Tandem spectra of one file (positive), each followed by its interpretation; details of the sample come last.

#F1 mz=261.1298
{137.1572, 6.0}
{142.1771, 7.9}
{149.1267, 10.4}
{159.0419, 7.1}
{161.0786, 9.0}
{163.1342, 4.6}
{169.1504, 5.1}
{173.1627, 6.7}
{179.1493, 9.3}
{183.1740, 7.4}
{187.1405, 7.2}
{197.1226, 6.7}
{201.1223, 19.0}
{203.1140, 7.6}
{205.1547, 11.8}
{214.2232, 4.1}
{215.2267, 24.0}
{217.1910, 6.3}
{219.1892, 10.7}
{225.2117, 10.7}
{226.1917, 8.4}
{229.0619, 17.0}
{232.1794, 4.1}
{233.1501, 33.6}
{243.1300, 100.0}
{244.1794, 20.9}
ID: Best ion formula, uncertain: C10H22NaO6+. Another ion of the same compound would help confirm this. Much of the strong signal is not assigned to this ion. Retention time: 194 s.

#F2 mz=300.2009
{91.0537, 16.7} <C7H7+>
{125.9832, 4.7}
{133.0861, 100.0} <C6H13O3+ (piece *CCOCCOCCO)>
{136.0616, 23.2}
{170.0281, 9.1}
{177.1127, 27.6}
{199.0748, 6.3}
{222.1564, 4.8}
{253.1539, 4.7}
{269.1207, 4.6}
{272.0744, 59.1}
{273.9045, 4.8}
{283.1749, 61.4} <C12H27O7+ (loss of NH3)>
ID: [M+NH4]+ of C12H26O7: Hexaethylene glycol, OCCOCCOCCOCCOCCOCCO. Class: Organooxygen compounds. This scan alone may not settle the call. (p = 0.90). Retention time: 175 s.
Structure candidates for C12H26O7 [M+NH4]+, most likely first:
- Hexaethylene glycol, OCCOCCOCCOCCOCCOCCO, p=0.90
- something else, p=0.10

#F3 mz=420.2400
{108.9953, 12.9} <C2H5O3S+>
{121.0648, 72.4} <C8H9O+>
{153.0218, 100.0} <C4H9O4S+>
{165.0911, 16.8} <C10H13O2+>
{197.0480, 32.1} <C6H13O5S+>
{238.0840, 8.7}
{291.0900, 97.6} <C12H19O6S+ (loss of C8H19N)>
{308.1133, 7.0}
{364.1754, 6.1}
ID: Tentatively entsufon, CC(C)(C)CC(C)(C)c1ccc(OCCOCCOCCS(=O)(=O)O)cc1 or a related isomer (C20H34O6S, [M+NH4]+). Class: Benzene and substituted derivatives. (p = 0.53). Retention time: 187 s.
Structure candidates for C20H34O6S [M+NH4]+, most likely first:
- entsufon, CC(C)(C)CC(C)(C)c1ccc(OCCOCCOCCS(=O)(=O)O)cc1, p=0.48
- something else, p=0.52

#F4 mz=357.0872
{180.9801, 21.1} <C5H4NNaO3S+•>
{181.9508, 21.1}
{197.9847, 100.0} <C7H4NO4S+ (loss of C9H14NNa)>
{239.0417, 6.5} <C11H8N2NaO3+ (loss of C5H10OS)>
{253.0736, 14.6}
{261.0117, 16.7}
{261.9852, 35.2}
{262.9599, 30.8}
{313.0620, 17.0} <C14H14N2NaO3S+ (loss of C2H4O)>
{329.1507, 4.7}
{338.1801, 4.8}
{339.2595, 8.6}
ID: Likely Penicillin G, CC1(C)SC2C(NC(=O)Cc3ccccc3)C(=O)N2C1C(=O)O or a close isomer (C16H18N2O4S, [M+Na]+). Class: Peptidomimetics. This scan alone may not settle the call. (p = 0.71). Retention time: 164 s.
Structure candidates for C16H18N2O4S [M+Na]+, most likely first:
- Penicillin G, CC1(C)SC2C(NC(=O)Cc3ccccc3)C(=O)N2C1C(=O)O, p=0.71
- benzylpenillic acid, CC1(C)SC2C(C(=O)O)N=C(Cc3ccccc3)N2C1C(=O)O, p=0.04
- COC1(N=Cc2ccccc2)C(=O)N2C(C(=O)O)C(C)(C)SC21, p=0.04
- CC1(C)SC(C2N=C(Cc3ccccc3)OC2=O)NC1C(=O)O, p=0.03
- something else, p=0.18

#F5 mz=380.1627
{160.0428, 100.0} <C6H10NO2S+>
{176.0706, 68.0} <C10H10NO2+>
{278.1136, 6.8} <C13H16N3O4+ (loss of C5H10S)>
{296.1241, 6.6}
ID: Best ion formula, uncertain: C18H26N3O4S+. This scan alone may not settle the call. (p = 0.69). Retention time: 172 s.

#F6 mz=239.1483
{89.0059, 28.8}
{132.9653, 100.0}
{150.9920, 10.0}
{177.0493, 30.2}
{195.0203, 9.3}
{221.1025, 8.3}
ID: Ion formula C10H23O6+; adduct and structure open. This scan alone may not settle the call. Much of the strong signal is not assigned to this ion. Retention time: 175 s.

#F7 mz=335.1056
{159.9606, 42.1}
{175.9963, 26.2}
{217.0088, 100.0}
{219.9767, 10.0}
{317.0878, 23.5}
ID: Ion formula C16H19N2O4S+; adduct and structure open. This scan alone may not settle the call. Retention time: 160 s.

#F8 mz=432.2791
{133.0860, 100.0} <C6H13O3+>
{177.1123, 29.1} <C8H17O4+>
{221.1385, 4.8} <C10H21O5+>
{415.2540, 13.0} <C18H39O10+ (loss of NH3)>
ID: Tentatively Nonaethylene glycol, OCCOCCOCCOCCOCCOCCOCCOCCOCCO (C18H38O10, [M+NH4]+). Class: Organooxygen compounds. (p = 0.59). Retention time: 184 s.
Structure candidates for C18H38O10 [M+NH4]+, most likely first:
- Nonaethylene glycol, OCCOCCOCCOCCOCCOCCOCCOCCOCCO, p=0.59
- something else, p=0.41

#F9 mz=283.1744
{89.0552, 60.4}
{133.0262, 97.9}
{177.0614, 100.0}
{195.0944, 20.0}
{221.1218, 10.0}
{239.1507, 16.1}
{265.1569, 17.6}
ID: Best ion formula, uncertain: C12H27O7+. Much of the strong signal is not assigned to this ion. Retention time: 191 s.

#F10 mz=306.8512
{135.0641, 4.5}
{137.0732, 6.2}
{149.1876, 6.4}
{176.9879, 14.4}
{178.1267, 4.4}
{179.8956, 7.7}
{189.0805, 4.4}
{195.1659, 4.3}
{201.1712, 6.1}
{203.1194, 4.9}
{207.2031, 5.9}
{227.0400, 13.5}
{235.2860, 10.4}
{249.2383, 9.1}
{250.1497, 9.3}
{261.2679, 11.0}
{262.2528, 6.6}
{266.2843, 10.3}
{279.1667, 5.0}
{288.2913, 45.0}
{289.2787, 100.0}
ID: Reads as inorganic or metal-containing ion. This scan alone may not settle the call. (p = 0.78). Retention time: 157 s.

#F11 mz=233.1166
{149.0599, 78.3} <C9H9O2+ (loss of C5H8O)>
{205.1225, 100.0} <C13H17O2+ (loss of CO)>
{233.1175, 45.2} <precursor>
ID: Tentatively 5-(4-ethoxyphenyl)-3-methyl-5-oxopentanoic acid, CCOc1ccc(C(=O)CC(C)CC(=O)O)cc1 or a related isomer (C14H18O4, [M+H-H2O]+). Class: Organooxygen compounds. (p = 0.52). Retention time: 190 s.
Structure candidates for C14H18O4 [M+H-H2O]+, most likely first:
- 5-(4-ethoxyphenyl)-3-methyl-5-oxopentanoic acid, CCOc1ccc(C(=O)CC(C)CC(=O)O)cc1, p=0.29
- something else, p=0.71

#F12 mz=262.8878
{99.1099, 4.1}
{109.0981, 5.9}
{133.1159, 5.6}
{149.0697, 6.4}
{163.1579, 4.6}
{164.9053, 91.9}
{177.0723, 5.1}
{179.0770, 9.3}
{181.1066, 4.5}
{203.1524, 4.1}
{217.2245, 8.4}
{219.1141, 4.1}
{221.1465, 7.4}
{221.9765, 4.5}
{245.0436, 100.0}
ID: Reads as inorganic or metal-containing ion. This scan alone may not settle the call. (p = 0.78). Retention time: 153 s.

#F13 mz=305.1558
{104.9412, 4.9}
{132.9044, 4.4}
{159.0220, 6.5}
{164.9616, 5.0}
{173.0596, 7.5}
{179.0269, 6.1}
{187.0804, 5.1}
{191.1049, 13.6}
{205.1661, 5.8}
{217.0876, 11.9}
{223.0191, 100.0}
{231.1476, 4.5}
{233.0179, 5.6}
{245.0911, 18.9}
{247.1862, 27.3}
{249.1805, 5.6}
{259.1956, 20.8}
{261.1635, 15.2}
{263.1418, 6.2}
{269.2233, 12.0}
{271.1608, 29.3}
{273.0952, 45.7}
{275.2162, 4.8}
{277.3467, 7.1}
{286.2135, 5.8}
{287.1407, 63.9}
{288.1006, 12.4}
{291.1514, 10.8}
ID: Best ion formula, uncertain: C12H26NaO7+. Another ion of the same compound would help confirm this. Retention time: 196 s.

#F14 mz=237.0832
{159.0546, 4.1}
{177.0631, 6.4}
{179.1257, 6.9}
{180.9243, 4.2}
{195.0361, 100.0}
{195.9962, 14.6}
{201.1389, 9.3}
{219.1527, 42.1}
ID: Reads as calcium adduct ion (CaC8H21O3S+). This scan alone may not settle the call. (p = 0.91). Retention time: 156 s.

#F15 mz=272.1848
{90.0547, 100.0} <C3H8NO2+ (loss of C11H18O2)>
{95.0856, 13.3} <C7H11+ (loss of C7H15NO4)>
{109.0639, 7.5} <C7H9O+ (loss of C7H17NO3)>
{109.1007, 7.8} <C8H13+ (loss of C6H13NO4)>
{111.0438, 45.9} <C6H7O2+ (loss of C8H19NO2)>
{123.1172, 6.5} <C9H15+ (loss of C5H11NO4)>
{139.1095, 6.2}
{167.1067, 33.2} <C10H15O2+ (loss of C4H11NO2)>
{191.1053, 7.9}
{195.1387, 25.1} <C12H19O2+ (loss of C2H7NO2)>
{209.1151, 10.5}
{230.1406, 9.1}
{237.1107, 10.1}
{255.1235, 10.7}
{255.1564, 8.9}
ID: Best ion formula, uncertain: C14H26NO4+. (p = 0.85). Retention time: 191 s.

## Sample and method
Sample origin: Homo sapiens
Acquired on: LTQ Orbitrap Velos
Preparation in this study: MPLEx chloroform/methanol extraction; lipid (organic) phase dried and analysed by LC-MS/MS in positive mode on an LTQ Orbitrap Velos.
Sample metadata: method: lipidomics, positive mode; time: 0 hours; treatment: MERS-CoV delta16 mutant infection; material: Calu-3 2B4 cells
Title: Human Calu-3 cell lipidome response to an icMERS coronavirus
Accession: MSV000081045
